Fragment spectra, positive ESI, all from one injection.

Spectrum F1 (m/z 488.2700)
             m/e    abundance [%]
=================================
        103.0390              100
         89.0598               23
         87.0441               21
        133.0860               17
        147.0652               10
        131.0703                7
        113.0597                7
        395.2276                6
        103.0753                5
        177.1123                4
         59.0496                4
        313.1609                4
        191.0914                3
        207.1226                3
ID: Ion C20H42NO12+, likely [M+NH4]+ of C20H38O12; structure open. Likely class: Carboxylic acids and derivatives. Estimated probability 0.89. tR 3.0 min.
Assigned peaks: 395.2276: C18H35O9+ (C2H7NO3 lost); 177.1123: C8H17O4+; 147.0652: C6H11O4+; 133.0860: C6H13O3+; 131.0703: C6H11O3+; 113.0597: C6H9O2+; 103.0753: C5H11O2+; 103.0390: C4H7O3+; 89.0598: C4H9O2+; 87.0441: C4H7O2+
Candidates for C20H38O12 [M+NH4]+, with the chance of each: CCOC(=O)COCCOCCOCCOCCOCCOCCOCCOCC(=O)O (in silico) (0.15); COC(=O)CCOCCOCCOCCOCCOCCOCCOCCOCC(=O)O (0.13); COC(=O)COCCOCCOCCOCCOCCOCCOCCOCC(=O)OC (0.04); CC(=O)OCCOCCOCCOCCOCCOCCOCCOCCOCC(=O)O (0.03); other (0.65)

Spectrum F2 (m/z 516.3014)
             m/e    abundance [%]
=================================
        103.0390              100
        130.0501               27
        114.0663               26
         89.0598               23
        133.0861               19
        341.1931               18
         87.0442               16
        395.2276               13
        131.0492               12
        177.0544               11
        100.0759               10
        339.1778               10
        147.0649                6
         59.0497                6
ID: Low-mass fragments fit 133.0861 C6H13O3+, 130.0501 C5H8NO3+, 114.0663 C4H8N3O+, 103.0390 C4H7O3+, 100.0759 C5H10NO+, 89.0598 C4H9O2+, 87.0442 C4H7O2+, 59.0497 C3H7O+. Commonly read as 133.0861 (polyethylene glycol unit), 89.0598 (polyethylene glycol unit), though other structures fit. tR 3.0 min.

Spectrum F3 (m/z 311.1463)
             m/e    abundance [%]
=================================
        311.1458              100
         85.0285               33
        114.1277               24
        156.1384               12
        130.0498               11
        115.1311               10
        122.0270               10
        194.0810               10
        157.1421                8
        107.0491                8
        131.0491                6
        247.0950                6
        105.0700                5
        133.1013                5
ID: Tentative composition C14H24NaO6+. A better scan would help confirm this. tR 3.0 min.

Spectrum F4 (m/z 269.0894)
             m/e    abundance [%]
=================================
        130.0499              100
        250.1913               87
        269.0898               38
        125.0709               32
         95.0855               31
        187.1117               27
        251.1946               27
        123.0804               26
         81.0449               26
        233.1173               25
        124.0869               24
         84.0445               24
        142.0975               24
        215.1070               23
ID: Ion C13H14N2NaO3+, likely [M+Na]+ of C13H14N2O3; structure open. Another ion of the same compound would help confirm this. Estimated probability 0.73. tR 3.0 min.
Assigned peaks: 269.0898: precursor; 130.0499: C5H8NO3+ (C8H6NNa lost); 125.0709: C6H9N2O+ (C7H5NaO2 lost); 123.0804: C8H11O+ (C5H3N2NaO2 lost); 95.0855: C7H11+ (C6H3N2NaO3 lost); 84.0445: C4H6NO+ (C9H8NNaO2 lost); 81.0449: C4H5N2+ (C9H9NaO3 lost)

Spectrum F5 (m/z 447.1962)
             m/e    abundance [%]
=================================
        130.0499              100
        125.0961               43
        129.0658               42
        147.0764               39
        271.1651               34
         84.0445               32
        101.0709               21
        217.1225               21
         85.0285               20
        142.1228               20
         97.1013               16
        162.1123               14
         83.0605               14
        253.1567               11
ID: Ion C19H31N2O10+, likely [M+H]+ of C19H30N2O10; structure open. Likely class: Carboxylic acids and derivatives. Estimated probability 0.81. tR 3.0 min.
Assigned peaks: 271.1651: C13H23N2O4+ (C6H8O6 lost); 217.1225: C14H17O2+; 162.1123: C7H16NO3+; 147.0764: C5H11N2O3+; 142.1228: C8H16NO+; 130.0499: C5H8NO3+; 129.0658: C5H9N2O2+; 125.0961: C8H13O+; 101.0709: C4H9N2O+; 97.1013: C7H13+; 85.0285: C4H5O2+; 84.0445: C4H6NO+; 83.0605: C4H7N2+

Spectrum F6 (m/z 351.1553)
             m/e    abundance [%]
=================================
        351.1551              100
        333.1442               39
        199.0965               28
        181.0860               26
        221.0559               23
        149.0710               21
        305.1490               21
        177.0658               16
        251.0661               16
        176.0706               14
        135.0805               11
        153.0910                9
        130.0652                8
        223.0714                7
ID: Composition C17H23N2O6+; not identified further. A better scan would help confirm this. Estimated probability 0.92. tR 3.0 min.
Assigned peaks: 351.1551: precursor; 333.1442: C17H21N2O5+ (H2O lost); 305.1490: C16H21N2O4+ (CH2O2 lost); 251.0661: C11H11N2O5+ (C6H12O lost); 223.0714: C10H11N2O4+ (C7H12O2 lost); 221.0559: C10H9N2O4+ (C7H14O2 lost); 199.0965: C10H15O4+ (C7H8N2O2 lost); 181.0860: C10H13O3+ (C7H10N2O3 lost); 177.0658: C9H9N2O2+ (C8H14O4 lost); 176.0706: C10H10NO2+ (C7H13NO4 lost); 153.0910: C9H13O2+ (C8H10N2O4 lost); 149.0710: C8H9N2O+; 135.0805: C9H11O+; 130.0652: C9H8N+

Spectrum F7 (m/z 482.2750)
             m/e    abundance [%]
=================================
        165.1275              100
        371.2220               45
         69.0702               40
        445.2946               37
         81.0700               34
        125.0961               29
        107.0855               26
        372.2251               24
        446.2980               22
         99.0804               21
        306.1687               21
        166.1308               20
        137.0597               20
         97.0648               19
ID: Tentative composition C25H40NO8+. Estimated probability 0.86. tR 3.0 min.
Assigned peaks: 371.2220: C23H31O4+ (C2H9NO4 lost); 306.1687: C17H24NO4+ (C8H16O4 lost); 165.1275: C11H17O+; 137.0597: C8H9O2+; 125.0961: C8H13O+; 107.0855: C8H11+; 99.0804: C6H11O+; 97.0648: C6H9O+; 81.0700: C6H9+; 69.0702: C5H9+

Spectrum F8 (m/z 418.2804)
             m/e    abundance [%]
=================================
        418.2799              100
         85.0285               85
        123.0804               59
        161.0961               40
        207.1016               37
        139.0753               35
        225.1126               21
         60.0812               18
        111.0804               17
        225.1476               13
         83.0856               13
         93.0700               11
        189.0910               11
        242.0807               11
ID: A weak lead: CAR 14:1;O3, C21H39NO7, [M+H]+. Estimated probability 0.53. tR 3.0 min.
Assigned peaks: 418.2799: precursor; 225.1476: C13H21O3+ (C8H19NO4 lost); 225.1126: C12H17O4+ (C9H23NO3 lost); 207.1016: C12H15O3+; 189.0910: C12H13O2+; 161.0961: C11H13O+; 139.0753: C8H11O2+; 123.0804: C8H11O+; 111.0804: C7H11O+; 93.0700: C7H9+; 85.0285: C4H5O2+; 83.0856: C6H11+; 60.0812: C3H10N+

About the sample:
Source: Homo sapiens
Instrument: Q Exactive
Preparation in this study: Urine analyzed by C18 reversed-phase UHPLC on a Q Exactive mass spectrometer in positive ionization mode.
Material: urine
Clinical group: healthy
Method: C18 RP-UHPLC positive mode, Q Exactive
Study: SEED Grants - - Urine
Tags: GNPS, Urine, SEED Grants, Metabolomics
